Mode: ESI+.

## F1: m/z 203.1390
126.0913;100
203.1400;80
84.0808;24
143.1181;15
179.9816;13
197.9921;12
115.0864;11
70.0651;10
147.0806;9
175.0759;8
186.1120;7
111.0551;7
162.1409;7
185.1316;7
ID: Assigned ions: 143.1181 C7H15N2O+, 126.0913 C7H12NO+, 115.0864 C5H11N2O+, 84.0808 C5H10N+. Ion C9H19N2O3+, likely [M+H]+ of C9H18N2O3; structure open. Observed at 1.0 min.

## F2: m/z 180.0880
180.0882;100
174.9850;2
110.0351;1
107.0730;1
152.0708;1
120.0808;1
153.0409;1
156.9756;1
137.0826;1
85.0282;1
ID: Ion C7H10N5O+, likely [M+H]+ of C7H9N5O; structure open. Observed at 1.1 min.

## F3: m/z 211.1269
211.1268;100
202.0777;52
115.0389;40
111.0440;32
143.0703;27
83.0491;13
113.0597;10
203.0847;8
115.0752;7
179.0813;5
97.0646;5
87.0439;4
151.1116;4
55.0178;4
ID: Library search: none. No formula scored well. Observed at 1.1 min.

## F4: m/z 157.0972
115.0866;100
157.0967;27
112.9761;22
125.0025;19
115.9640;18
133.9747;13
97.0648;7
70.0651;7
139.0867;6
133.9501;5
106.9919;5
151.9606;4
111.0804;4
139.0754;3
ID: Fragments: 139.0867 C7H11N2O+, 115.0866 C5H11N2O+, 97.0648 C6H9O+, 70.0651 C4H8N+. Ion C7H13N2O2+, likely [M+H]+ of C7H12N2O2; structure open. Observed at 1.2 min.
Possible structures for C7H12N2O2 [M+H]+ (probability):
- CC(=O)NC1CCCNC1=O, p=0.10
- something else, p=0.90

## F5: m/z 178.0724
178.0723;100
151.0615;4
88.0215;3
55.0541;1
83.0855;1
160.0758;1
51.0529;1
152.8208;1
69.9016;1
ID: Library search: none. No formula scored well. Losses from the precursor: HCN to 151.0615. Fragments with one fitting formula: 151.0615 C6H7N4O+, 55.0541 C4H7+. Observed at 1.2 min.

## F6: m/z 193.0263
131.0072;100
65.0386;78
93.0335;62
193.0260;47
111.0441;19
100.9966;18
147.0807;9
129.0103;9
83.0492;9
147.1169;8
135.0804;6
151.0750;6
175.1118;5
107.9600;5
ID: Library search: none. No formula scored well. Fragments with one fitting formula: 111.0441 C6H7O2+, 93.0335 C6H5O+, 83.0492 C5H7O+, 65.0386 C5H5+. Observed at 1.2 min.

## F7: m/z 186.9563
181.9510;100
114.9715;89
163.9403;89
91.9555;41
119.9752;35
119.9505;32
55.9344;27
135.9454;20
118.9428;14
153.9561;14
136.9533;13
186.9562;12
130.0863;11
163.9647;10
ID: Reads as inorganic or metal-containing ion. Observed at 1.2 min.

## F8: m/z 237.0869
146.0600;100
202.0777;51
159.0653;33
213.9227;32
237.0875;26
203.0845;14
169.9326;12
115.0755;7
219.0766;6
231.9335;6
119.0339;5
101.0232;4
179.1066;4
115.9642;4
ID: Ion formula probably C11H13N2O4+. The call may need more than this one scan. Observed at 1.2 min.
Possible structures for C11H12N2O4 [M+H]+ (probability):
- 3-(3-hydroxy-2-oxo-2,3-dihydro-1H-indol-3-yl)-alanine, NC(CC1(O)C(=O)Nc2ccccc21)C(=O)O, p=0.10
- something else, p=0.90

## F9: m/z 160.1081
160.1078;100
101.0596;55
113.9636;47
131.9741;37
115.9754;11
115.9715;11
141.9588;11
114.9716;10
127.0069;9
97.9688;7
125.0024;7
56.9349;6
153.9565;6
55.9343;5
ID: Ion formula probably C6H14N3O2+. The call may need more than this one scan. Observed at 1.2 min.

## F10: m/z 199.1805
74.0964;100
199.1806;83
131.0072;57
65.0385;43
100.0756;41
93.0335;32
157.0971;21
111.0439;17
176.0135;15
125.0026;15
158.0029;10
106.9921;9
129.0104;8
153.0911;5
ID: Assigned ions: 100.0756 C5H10NO+, 93.0335 C6H5O+, 74.0964 C4H12N+, 65.0385 C5H5+. Ion formula probably C11H23N2O+. Observed at 1.2 min.
Possible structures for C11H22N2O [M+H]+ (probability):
- 3-cyclohexyl-1,1-diethylurea, CCN(CC)C(=O)NC1CCCCC1, p=0.18
- something else, p=0.82

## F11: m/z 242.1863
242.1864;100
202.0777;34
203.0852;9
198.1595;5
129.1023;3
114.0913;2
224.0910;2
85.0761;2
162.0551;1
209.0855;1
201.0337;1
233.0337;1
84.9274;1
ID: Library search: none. No formula scored well. Fragments with one fitting formula: 129.1023 C6H13N2O+, 114.0913 C6H12NO+. Observed at 1.2 min.

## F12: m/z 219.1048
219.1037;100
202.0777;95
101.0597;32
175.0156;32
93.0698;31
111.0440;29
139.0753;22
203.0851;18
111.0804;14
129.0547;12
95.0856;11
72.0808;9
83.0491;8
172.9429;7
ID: Ion formula probably C10H19O3S+. The call may need more than this one scan. Observed at 1.3 min.

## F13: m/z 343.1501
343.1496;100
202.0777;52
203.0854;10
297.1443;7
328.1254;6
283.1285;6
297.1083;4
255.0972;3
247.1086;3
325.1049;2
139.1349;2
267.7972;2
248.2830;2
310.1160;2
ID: Ion formula probably C15H23N2O7+. The call may need more than this one scan. Observed at 1.3 min.

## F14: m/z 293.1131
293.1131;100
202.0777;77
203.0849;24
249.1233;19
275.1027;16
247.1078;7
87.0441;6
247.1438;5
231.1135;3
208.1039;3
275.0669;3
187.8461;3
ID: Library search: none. No formula scored well. Losses from the precursor: H2O to 275.1027, CO2 to 249.1233. Fragments with one fitting formula: 87.0441 C4H7O2+. Observed at 1.3 min.

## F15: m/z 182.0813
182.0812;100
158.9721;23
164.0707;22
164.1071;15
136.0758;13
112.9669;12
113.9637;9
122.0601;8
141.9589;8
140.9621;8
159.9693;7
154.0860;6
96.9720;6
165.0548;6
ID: Peaks explained: 164.0707 C9H10NO2+, 154.0860 C8H12NO2+, 136.0758 C8H10NO+, 122.0601 C7H8NO+. Ion formula probably C9H12NO3+. Observed at 1.3 min.

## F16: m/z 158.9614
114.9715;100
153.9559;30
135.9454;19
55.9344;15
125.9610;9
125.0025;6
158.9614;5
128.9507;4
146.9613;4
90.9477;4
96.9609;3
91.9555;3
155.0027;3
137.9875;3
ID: Reads as inorganic or metal-containing ion. Observed at 1.4 min.

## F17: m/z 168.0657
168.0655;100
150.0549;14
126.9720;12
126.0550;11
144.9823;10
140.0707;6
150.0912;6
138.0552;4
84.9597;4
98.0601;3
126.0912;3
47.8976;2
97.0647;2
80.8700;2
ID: Main product ions: 150.0549 C8H8NO2+, 140.0707 C7H10NO2+, 138.0552 C7H8NO2+, 126.0550 C6H8NO2+, 98.0601 C5H8NO+, 97.0647 C6H9O+. Ion C8H10NO3+, likely [M+H]+ of C8H9NO3; structure open. Observed at 1.4 min.

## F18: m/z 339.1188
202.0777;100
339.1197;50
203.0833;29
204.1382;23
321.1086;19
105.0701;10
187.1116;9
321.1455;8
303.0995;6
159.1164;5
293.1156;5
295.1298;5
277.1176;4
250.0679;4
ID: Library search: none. No formula scored well. Losses from the precursor: H2O to 321.1086. Fragments with one fitting formula: 159.1164 C12H15+, 105.0701 C8H9+. Observed at 1.4 min.

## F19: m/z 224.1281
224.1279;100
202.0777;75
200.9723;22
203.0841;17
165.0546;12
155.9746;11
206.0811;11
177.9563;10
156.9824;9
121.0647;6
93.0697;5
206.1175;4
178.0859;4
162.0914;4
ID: Ion formula probably C12H18NO3+. The call may need more than this one scan. Observed at 1.4 min.

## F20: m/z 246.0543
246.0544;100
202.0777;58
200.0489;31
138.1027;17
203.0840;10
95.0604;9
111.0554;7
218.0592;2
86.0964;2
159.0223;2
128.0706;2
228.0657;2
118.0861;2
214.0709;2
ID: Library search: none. No formula scored well. Losses from the precursor: CH2O2 to 200.0489. Fragments with one fitting formula: 138.1027 C7H12N3+, 111.0554 C5H7N2O+, 95.0604 C5H7N2+. Observed at 1.4 min.

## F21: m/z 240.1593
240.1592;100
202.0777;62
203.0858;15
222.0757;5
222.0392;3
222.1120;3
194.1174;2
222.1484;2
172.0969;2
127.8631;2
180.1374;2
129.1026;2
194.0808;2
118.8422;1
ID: Ion formula probably C13H22NO3+. The call may need more than this one scan. Observed at 1.5 min.

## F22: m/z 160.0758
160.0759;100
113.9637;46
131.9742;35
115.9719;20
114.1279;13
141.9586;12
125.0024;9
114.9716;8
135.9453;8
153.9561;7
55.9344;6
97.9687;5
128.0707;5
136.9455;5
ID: Ion formula probably C10H10NO+. The call may need more than this one scan. Observed at 1.5 min.

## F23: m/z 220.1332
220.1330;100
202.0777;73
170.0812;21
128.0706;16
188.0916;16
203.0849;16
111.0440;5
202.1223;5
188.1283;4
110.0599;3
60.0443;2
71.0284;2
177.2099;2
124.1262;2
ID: Ion formula probably C13H18NO2+. Another ion of the same compound would help confirm this. Observed at 1.5 min.

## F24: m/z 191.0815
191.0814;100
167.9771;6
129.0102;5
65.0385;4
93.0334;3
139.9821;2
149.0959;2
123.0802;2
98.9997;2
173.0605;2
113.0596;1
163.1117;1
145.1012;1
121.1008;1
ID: Ion formula probably C10H11N2O2+. Another ion of the same compound would help confirm this. Observed at 1.5 min.

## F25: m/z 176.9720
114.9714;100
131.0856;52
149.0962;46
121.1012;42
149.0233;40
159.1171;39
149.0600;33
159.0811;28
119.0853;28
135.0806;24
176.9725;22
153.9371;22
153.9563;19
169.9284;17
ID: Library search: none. No formula scored well. Observed at 1.5 min.

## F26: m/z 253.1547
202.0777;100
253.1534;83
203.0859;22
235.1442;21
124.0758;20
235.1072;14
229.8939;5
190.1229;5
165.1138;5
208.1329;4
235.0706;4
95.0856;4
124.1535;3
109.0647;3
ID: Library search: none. No formula scored well. Losses from the precursor: H2O to 235.1442. Fragments with one fitting formula: 124.0758 C7H10NO+. Observed at 1.5 min.

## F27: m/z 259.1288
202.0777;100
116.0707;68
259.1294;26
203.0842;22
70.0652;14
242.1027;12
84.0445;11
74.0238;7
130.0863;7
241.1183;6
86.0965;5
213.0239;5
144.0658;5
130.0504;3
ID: Ion C11H19N2O5+, likely [M+H]+ of C11H18N2O5; structure open. Observed at 1.5 min.

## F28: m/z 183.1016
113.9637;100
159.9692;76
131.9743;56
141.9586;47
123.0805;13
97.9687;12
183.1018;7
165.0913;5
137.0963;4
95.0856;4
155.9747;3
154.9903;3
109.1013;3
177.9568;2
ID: Reads as inorganic or metal-containing ion. This scan alone may not settle the call. Observed at 1.6 min.

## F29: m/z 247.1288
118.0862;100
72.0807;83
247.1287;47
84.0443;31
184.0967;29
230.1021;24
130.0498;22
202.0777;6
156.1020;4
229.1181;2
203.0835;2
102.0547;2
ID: Assigned ions: 184.0967 C9H14NO3+, 118.0862 C5H12NO2+, 84.0443 C4H6NO+, 72.0807 C4H10N+. [M+H]+ of C10H18N2O5, probably gamma-glutamylvaline, CC(C)C(NC(=O)CCC(N)C(=O)O)C(=O)O. Class: Carboxylic acids and derivatives. Observed at 1.6 min.
Possible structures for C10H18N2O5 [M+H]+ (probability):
- gamma-glutamylvaline, CC(C)C(NC(=O)CCC(N)C(=O)O)C(=O)O, p=0.71
- 2-amino-5-[[(1S)-1-carboxybutyl]amino]-5-oxopentanoic acid, CCCC(NC(=O)CCC(N)C(=O)O)C(=O)O, p=0.04
- something else, p=0.25

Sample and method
Listed for the study as a whole: Synechococcus, environmental samples
MS platform: Orbitrap Exploris 480
Study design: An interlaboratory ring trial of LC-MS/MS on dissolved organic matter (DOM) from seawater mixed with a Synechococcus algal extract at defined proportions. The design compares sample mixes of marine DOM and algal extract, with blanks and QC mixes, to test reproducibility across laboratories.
This injection: method: Pos mode, MS2, Orbitrap Exploris 480, C18; material: DOM extract with high algal extract (45 ug)
Project: DOM Interlab Ring Trial LCMS - Lab 26
Keywords: LCMS, DOM, Algal, Interlab
